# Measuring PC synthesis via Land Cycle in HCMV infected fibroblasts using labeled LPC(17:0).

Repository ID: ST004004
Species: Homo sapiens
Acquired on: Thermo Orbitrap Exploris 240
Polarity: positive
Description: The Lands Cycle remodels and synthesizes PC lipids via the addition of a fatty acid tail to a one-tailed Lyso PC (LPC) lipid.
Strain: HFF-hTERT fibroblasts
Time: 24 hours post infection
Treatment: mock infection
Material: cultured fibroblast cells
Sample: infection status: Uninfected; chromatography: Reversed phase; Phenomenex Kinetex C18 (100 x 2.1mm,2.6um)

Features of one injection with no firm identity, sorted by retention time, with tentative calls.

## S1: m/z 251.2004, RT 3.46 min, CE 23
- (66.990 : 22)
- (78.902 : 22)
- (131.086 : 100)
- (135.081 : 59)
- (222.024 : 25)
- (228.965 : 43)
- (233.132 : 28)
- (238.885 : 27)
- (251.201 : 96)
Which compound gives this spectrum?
Ion formula probably C16H27O2+. The spectrum may be mixed.

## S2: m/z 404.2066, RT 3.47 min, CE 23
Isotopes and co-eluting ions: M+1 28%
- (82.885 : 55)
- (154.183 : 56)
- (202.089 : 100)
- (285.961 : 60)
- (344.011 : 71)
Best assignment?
Ion formula probably C22H30NO6+. Much of the strong signal is not assigned to this ion.

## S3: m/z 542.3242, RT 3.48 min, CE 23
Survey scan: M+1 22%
- (104.926 : 3)
- (161.202 : 3)
- (184.073 : 100) [C5H15NO4P+]
- (228.959 : 4)
- (228.971 : 5)
- (324.727 : 3)
- (524.313 : 3)
- (542.324 : 8) [precursor]
Best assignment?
Ion formula probably C28H49NO7P+. Class: Glycerophospholipids.
